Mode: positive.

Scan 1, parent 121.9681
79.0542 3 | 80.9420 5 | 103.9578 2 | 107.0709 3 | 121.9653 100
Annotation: Likely inorganic or metal-containing ion. This scan alone may not settle the call. Confidence 0.66. Elutes at 10.2 min.

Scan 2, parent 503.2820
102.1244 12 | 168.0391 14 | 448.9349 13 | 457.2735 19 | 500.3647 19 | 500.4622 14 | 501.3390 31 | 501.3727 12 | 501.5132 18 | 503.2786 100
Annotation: Neutral losses: CH2O2 to 457.2735. By mass alone: 168.0391 C6H6N3O3+. No formula scored well. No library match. Elutes at 9.9 min.

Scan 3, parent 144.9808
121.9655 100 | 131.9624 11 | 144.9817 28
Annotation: Likely inorganic or metal-containing ion. Confidence 0.80. Elutes at 10.4 min.

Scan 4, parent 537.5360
280.2572 8 | 281.2944 16 C18H37N2+ | 282.2503 13 | 282.2803 100 C18H36NO+ | 283.2812 31 | 299.3058 25 C18H39N2O+ | 300.2884 13 C18H38NO2+ | 470.8980 6 | 535.3669 7 | 537.5338 73 C34H69N2O2+ precursor
Annotation: [M+H]+ of C34H68N2O2; a weak lead is N-[2-(hexadecanoylamino)ethyl]hexadecanamide, CCCCCCCCCCCCCCCC(=O)NCCNC(=O)CCCCCCCCCCCCCCC or something close to it. Likely class: Fatty Acyls. Confidence 0.66. Elutes at 10.4 min.
Structure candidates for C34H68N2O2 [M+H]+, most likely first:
- 0.66 N-[2-(hexadecanoylamino)ethyl]hexadecanamide, CCCCCCCCCCCCCCCC(=O)NCCNC(=O)CCCCCCCCCCCCCCC
- 0.34 something else

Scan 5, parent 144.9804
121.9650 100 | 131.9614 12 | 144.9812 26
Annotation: Likely inorganic or metal-containing ion. Confidence 0.80. Elutes at 10.4 min.

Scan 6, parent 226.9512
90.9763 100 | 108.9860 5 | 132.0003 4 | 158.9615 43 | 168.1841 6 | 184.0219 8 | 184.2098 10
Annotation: Likely salt cluster ion: C3H3O6Na4+. Confidence 0.97. Elutes at 10.2 min.

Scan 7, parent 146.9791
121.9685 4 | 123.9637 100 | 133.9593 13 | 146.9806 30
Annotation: Likely inorganic or metal-containing ion. Confidence 0.80. Elutes at 10.3 min.

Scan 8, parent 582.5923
226.9477 11 | 253.2685 11 | 282.2796 100 C18H36NO+ | 283.2823 47 | 299.3065 23 C18H39N2O+ | 311.2991 13 | 515.3614 10 | 537.5322 54 C34H69N2O2+ | 538.5391 18 | 539.5298 13
Annotation: Best ion formula, uncertain: C36H76N3O2+. This scan alone may not settle the call. Confidence 0.69. Elutes at 10.5 min.
Structure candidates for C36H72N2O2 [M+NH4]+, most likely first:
- 0.30 N-[2-(hexadecanoylamino)ethyl]octadecanamide, CCCCCCCCCCCCCCCCCC(=O)NCCNC(=O)CCCCCCCCCCCCCCC
- 0.70 something else

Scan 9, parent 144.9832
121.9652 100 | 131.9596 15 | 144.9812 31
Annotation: Best ion formula, uncertain: C5H2N2NaS+. This scan alone may not settle the call. Some main peaks are unassigned, so the spectrum may be mixed. Elutes at 10.0 min.

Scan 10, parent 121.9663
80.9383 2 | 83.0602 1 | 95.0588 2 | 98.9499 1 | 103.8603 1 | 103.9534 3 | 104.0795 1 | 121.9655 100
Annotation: Likely inorganic or metal-containing ion. This scan alone may not settle the call. Confidence 0.62. Elutes at 10.1 min.

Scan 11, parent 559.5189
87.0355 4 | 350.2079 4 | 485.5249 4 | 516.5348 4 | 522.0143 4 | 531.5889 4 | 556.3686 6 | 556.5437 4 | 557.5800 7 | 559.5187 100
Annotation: Best ion formula, uncertain: C34H68N2NaO2+. This ion alone may not settle the call. Elutes at 10.4 min.

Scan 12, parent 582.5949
258.1642 6 | 281.2919 26 | 282.2783 100 C18H36NO+ | 283.2791 26 | 299.3058 26 C18H39N2O+ | 311.1855 9 | 537.5339 38 C34H69N2O2+ | 538.5374 19 | 539.5567 15 | 579.3575 8
Annotation: [M+NH4]+ of C36H72N2O2; a weak lead is N-[2-(hexadecanoylamino)ethyl]octadecanamide, CCCCCCCCCCCCCCCCCC(=O)NCCNC(=O)CCCCCCCCCCCCCCC or something close to it. This scan alone may not settle the call. Confidence 0.51. Elutes at 10.5 min.
Structure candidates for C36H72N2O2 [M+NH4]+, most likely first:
- 0.51 N-[2-(hexadecanoylamino)ethyl]octadecanamide, CCCCCCCCCCCCCCCCCC(=O)NCCNC(=O)CCCCCCCCCCCCCCC
- 0.49 something else

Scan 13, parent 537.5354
281.2918 15 | 282.2780 100 C18H36NO+ | 283.2799 16 | 299.3029 30 | 300.3044 5 | 537.5341 44 C34H69N2O2+ precursor
Annotation: Ion C34H69N2O2+, likely [M+H]+ of C34H68N2O2; structure open. This scan alone may not settle the call. Confidence 0.93. Elutes at 10.4 min.
Structure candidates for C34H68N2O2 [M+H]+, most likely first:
- 0.45 N-[2-(hexadecanoylamino)ethyl]hexadecanamide, CCCCCCCCCCCCCCCC(=O)NCCNC(=O)CCCCCCCCCCCCCCC
- 0.55 something else

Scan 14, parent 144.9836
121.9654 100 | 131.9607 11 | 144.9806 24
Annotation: Best ion formula, uncertain: C5H2N2NaS+. This scan alone may not settle the call. Some main peaks are unassigned, so the spectrum may be mixed. Elutes at 10.4 min.

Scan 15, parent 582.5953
255.0629 11 | 282.2798 100 C18H36NO+ | 284.2867 10 | 299.3070 15 C18H39N2O+ | 300.3201 16 | 383.0130 14 | 460.4357 15 | 471.1095 12 | 537.5341 50 C34H69N2O2+ | 538.5312 16 C33H68N3O2+
Annotation: Ion C36H76N3O2+, likely [M+NH4]+ of C36H72N2O2; structure open. This scan alone may not settle the call. Confidence 0.79. Elutes at 10.5 min.
Structure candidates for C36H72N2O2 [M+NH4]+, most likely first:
- 0.40 N-[2-(hexadecanoylamino)ethyl]octadecanamide, CCCCCCCCCCCCCCCCCC(=O)NCCNC(=O)CCCCCCCCCCCCCCC
- 0.60 something else

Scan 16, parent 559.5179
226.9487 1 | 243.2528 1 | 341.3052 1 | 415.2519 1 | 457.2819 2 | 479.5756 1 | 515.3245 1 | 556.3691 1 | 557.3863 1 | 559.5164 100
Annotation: Best ion formula, uncertain: C34H68N2NaO2+. This ion alone may not settle the call. Elutes at 10.4 min.

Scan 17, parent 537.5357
281.2956 17 C18H37N2+ | 282.2789 100 C18H36NO+ | 283.2825 18 | 299.3060 26 C18H39N2O+ | 300.3073 4 | 537.5363 90 C34H69N2O2+ precursor
Annotation: [M+H]+ of C34H68N2O2; a weak lead is N-[2-(hexadecanoylamino)ethyl]hexadecanamide, CCCCCCCCCCCCCCCC(=O)NCCNC(=O)CCCCCCCCCCCCCCC or something close to it. Likely class: Fatty Acyls. Confidence 0.68. Elutes at 10.5 min.
Structure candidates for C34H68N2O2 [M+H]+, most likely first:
- 0.68 N-[2-(hexadecanoylamino)ethyl]hexadecanamide, CCCCCCCCCCCCCCCC(=O)NCCNC(=O)CCCCCCCCCCCCCCC
- 0.32 something else

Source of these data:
Sample origin: Homo sapiens
Acquired on: maXis
Study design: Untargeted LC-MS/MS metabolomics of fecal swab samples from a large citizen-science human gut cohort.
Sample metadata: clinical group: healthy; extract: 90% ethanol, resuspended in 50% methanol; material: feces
Project: AmericanGut3K dataset
Tags: Fecal
